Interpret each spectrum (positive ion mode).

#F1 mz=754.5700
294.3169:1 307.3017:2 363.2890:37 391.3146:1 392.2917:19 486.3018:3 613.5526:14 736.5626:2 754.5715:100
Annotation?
Tentatively the lipid PE O-38:4 (C43H80NO7P, [M+H]+). Confidence 0.60. Observed at 7.6 min.
Fragment ions: 363.2890 = C23H39O3+; 392.2917 = C20H43NO4P+; 613.5526 = C41H73O3+ loss of C2H8NO4P; 736.5626 = C43H79NO6P+ loss of H2O; 754.5715 = precursor

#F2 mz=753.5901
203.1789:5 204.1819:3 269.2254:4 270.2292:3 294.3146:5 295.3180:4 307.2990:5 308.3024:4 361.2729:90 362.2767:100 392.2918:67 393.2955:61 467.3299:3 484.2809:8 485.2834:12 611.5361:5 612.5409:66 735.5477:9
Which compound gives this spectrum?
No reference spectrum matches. Ranked ion formulas (unconfirmed): C43H82N2O6P+, score 0.34. Observed at 7.3 min.

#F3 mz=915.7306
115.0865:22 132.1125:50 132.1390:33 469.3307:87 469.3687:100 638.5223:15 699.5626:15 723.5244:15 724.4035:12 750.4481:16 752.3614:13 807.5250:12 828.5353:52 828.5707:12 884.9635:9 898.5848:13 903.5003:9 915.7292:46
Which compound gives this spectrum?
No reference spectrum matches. Formula: undetermined. Low-mass fragments fit 132.1390 C7H18NO+, 132.1125 C5H14N3O+, 115.0865 C5H11N2O+. Observed at 5.5 min.

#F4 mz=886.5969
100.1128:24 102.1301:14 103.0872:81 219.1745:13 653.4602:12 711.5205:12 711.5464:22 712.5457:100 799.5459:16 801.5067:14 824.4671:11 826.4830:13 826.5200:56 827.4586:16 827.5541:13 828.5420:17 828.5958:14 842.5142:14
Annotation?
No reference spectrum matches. Formula: undetermined. Low-mass fragments fit 103.0872 C4H11N2O+, 100.1128 C6H14N+. Observed at 5.6 min.

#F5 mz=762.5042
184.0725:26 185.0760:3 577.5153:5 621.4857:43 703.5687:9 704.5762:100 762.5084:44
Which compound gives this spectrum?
Composition C43H73NO8P+; not identified further. Observed at 5.9 min.

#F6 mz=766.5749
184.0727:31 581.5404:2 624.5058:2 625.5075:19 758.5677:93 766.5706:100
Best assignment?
Composition C44H81NO7P+; not identified further. Observed at 6.4 min.

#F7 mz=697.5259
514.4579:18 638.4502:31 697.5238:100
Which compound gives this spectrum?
Likely the lipid SM 32:1;O2 (C37H75N2O6P, [M+Na]+). Confidence 0.87. Observed at 5.3 min.
Fragment ions: 514.4579 = C32H61NNaO2+ loss of C5H14NO4P; 638.4502 = C34H66NNaO6P+ loss of C3H9N; 697.5238 = precursor

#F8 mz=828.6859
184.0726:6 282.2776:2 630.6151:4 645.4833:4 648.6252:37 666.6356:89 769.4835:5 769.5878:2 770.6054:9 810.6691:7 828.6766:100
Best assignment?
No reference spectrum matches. Formula: undetermined. Mass differences fit C6H10O5 to 666.6356, C6H12O6 to 648.6252. Observed at 7.7 min.

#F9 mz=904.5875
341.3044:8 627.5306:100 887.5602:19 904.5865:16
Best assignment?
Best ion formula, uncertain: C47H87NO13P+. This ion alone may not settle the call. Observed at 5.8 min.

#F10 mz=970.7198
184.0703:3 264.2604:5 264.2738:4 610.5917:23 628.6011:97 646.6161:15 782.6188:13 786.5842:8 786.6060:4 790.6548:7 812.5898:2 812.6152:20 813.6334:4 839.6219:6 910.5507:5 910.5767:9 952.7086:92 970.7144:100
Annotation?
Tentatively the lipid Hex2Cer 42:3;O2 (C54H99NO13, [M+H]+). Confidence 0.56. Observed at 7.3 min.
Fragment ions: 610.5917 = C42H76NO+; 628.6011 = C42H78NO2+; 646.6161 = C42H80NO3+; 782.6188 = C45H84NO9+ loss of C9H16O4; 786.6060 = C44H84NO10+ loss of C10H16O3; 790.6548 = C48H88NO7+ loss of C6H12O6; 839.6219 = C48H87O11+ loss of C6H13NO2; 952.7086 = C54H98NO12+ loss of H2O; 970.7144 = precursor

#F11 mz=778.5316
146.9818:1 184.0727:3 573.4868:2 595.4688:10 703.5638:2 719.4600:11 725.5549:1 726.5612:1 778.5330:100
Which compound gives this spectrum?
Best ion formula, uncertain: C42H78NNaO8P+. Confidence 0.51. Observed at 5.9 min.
Fragment ions: 146.9818 = C2H5NaO4P+; 719.4600 = C39H69NaO8P+ loss of C3H9N; 778.5330 = precursor

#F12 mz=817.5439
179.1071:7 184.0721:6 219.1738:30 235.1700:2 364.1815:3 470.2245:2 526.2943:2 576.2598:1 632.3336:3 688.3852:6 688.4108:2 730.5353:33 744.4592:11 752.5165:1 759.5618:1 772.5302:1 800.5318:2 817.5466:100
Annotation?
Best ion formula, uncertain: C48H73N4O7+. Likely class: Benzene and substituted derivatives. This scan alone may not settle the call. Confidence 0.88. Observed at 5.8 min.
Fragment ions: 179.1071 = C11H15O2+; 184.0721 = C7H10N3O3+; 219.1738 = C15H23O+; 235.1700 = C15H23O2+; 364.1815 = C25H22N3+; 632.3336 = C36H46N3O7+ loss of C12H27N; 744.4592 = C44H62N3O7+ loss of C4H11N; 817.5466 = precursor
Chance of each structure for C48H69N3O7 [M+NH4]+: CC(C)(C)c1cc(Cn2c(=O)n(Cc3cc(C(C)(C)C)c(O)c(C(C)(C)C)c3)c(=O)n(Cc3cc(C(C)(C)C)c(O)c(C(C)(C)CO)c3)c2=O)cc(C(C)(C)C)c1O (in silico) (0.07); CC(C)(C)c1cc(Cn2c(=O)n(Cc3cc(C(C)(C)C)c(O)c(C(C)(C)C)c3)c(=O)n(Cc3cc(C(C)(C)C)c(O)c(C(C)(C)C)c3O)c2=O)cc(C(C)(C)C)c1O (in silico) (0.05); none of these (0.88)

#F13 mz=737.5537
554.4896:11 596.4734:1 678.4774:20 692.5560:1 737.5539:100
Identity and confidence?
Composition C40H79N2NaO6P+; not identified further. Observed at 5.8 min.

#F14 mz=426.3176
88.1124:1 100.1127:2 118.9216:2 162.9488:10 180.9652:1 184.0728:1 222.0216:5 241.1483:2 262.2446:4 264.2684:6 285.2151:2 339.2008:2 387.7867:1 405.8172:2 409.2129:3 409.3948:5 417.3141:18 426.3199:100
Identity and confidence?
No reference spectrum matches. Formula: undetermined. Low-mass fragments fit 100.1127 C6H14N+, 88.1124 C5H14N+. Observed at 8.1 min.

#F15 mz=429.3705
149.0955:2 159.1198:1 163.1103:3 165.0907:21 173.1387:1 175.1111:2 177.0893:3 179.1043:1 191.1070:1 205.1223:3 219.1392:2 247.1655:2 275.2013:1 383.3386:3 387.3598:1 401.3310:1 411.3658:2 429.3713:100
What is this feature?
Composition C29H49O2+; not identified further. This scan alone may not settle the call. Confidence 0.92. Observed at 7.6 min.
Fragment ions: 149.0955 = C10H13O+; 165.0907 = C10H13O2+; 175.1111 = C12H15O+; 191.1070 = C12H15O2+; 205.1223 = C13H17O2+; 219.1392 = C14H19O2+; 275.2013 = C18H27O2+ loss of C11H22; 387.3598 = C27H47O+ loss of C2H2O; 429.3713 = precursor
Chance of each structure: Cc1c(C)c2c(c(C)c1O)C=CC(C)(CCCC(C)CCCC(C)CCCC(C)C)O2 as [M+H]+ (0.10); Tocopherylquinone, CC1=C(C)C(=O)C(CCC(C)(O)CCCC(C)CCCC(C)CCCC(C)C)=C(C)C1=O as [M+H-H2O]+ (0.07); Cc1c(C)c2c(c(C)c1O)CCC(C)(CCCC(C)CCCC(C)CCCC(C)(C)O)O2 as [M+H-H2O]+ (0.03); 13-hydroxy-alpha-tocopherol, Cc1c(C)c2c(c(C)c1O)CCC(C)(CCCC(C)CCCC(C)CCCC(C)CO)O2 as [M+H-H2O]+ (0.03); none of these (0.77)

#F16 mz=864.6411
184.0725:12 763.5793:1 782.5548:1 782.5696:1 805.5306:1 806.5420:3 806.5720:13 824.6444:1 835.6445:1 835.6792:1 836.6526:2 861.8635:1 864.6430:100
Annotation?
Best ion formula, uncertain: C50H91NO8P+. Confidence 0.62. Observed at 7.9 min.
Fragment ions: 184.0725 = C5H15NO4P+; 763.5793 = C49H80O4P+ loss of CH11NO4; 806.5720 = C46H81NO8P+ loss of C4H10; 836.6526 = C49H91NO7P+ loss of CO; 864.6430 = precursor

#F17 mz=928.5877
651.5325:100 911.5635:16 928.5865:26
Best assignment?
Tentatively the lipid PI 40:6 (C49H83O13P, [M+NH4]+). Confidence 0.58. Observed at 5.8 min.
Fragment ions: 911.5635 = C49H84O13P+ loss of NH3; 928.5865 = precursor

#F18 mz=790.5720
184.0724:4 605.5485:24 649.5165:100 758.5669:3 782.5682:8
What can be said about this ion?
Best ion formula, uncertain: C46H81NO7P+. Likely class: Glycerophospholipids. Confidence 0.82. Observed at 6.4 min.
Fragment ions: 184.0724 = C5H15NO4P+; 605.5485 = C39H73O4+ loss of C7H8NO3P

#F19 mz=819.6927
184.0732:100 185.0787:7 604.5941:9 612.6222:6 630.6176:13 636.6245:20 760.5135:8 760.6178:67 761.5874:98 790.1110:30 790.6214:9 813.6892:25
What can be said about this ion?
Best ion formula, uncertain: C46H96N2O7P+. Confidence 0.54. Observed at 7.9 min.
Fragment ions: 184.0732 = C5H15NO4P+; 760.6178 = C43H87NO7P+ loss of C3H9N

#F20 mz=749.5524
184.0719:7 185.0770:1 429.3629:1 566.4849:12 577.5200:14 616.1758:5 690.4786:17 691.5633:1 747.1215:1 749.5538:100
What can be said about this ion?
Composition C41H79N2NaO6P+; not identified further. Observed at 5.8 min.

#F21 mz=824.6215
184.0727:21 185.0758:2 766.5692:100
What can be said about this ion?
Best ion formula, uncertain: C47H87NO8P+. Observed at 6.7 min.

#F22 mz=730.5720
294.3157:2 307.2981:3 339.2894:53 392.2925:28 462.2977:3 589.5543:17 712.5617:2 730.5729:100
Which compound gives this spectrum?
Tentatively the lipid PE O-36:2 (C41H80NO7P, [M+H]+). Confidence 0.55. Observed at 7.8 min.
Fragment ions: 307.2981 = C21H39O+; 339.2894 = C21H39O3+; 462.2977 = C23H45NO6P+; 589.5543 = C39H73O3+ loss of C2H8NO4P; 712.5617 = C41H79NO6P+ loss of H2O; 730.5729 = precursor

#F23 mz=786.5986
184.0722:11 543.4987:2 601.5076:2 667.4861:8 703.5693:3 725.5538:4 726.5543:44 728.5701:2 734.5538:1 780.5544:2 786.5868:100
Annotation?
Best ion formula, uncertain: C44H85NO8P+. This spectrum alone may not be enough to confirm it. Confidence 0.61. Observed at 5.9 min.
Fragment ions: 184.0722 = C5H15NO4P+; 543.4987 = C33H67O5+; 726.5543 = C42H79O7P+•

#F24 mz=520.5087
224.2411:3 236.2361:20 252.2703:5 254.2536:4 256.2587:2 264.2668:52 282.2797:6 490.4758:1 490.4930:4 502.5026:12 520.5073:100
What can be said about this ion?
Best ion formula, uncertain: C34H66NO2+. This ion alone may not settle the call. Observed at 6.8 min.

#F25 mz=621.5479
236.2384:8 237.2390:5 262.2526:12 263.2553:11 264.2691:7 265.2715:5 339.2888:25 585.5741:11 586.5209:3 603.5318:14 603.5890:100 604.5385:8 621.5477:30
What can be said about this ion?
Best ion formula, uncertain: C39H73O5+. Some main peaks are unassigned, so the spectrum may be mixed. Observed at 8.0 min.

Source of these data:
Organism: Homo sapiens
Run details: method: positive mode; clinical group: Sudden Infant Death Syndrome; material: postmortem serum
Data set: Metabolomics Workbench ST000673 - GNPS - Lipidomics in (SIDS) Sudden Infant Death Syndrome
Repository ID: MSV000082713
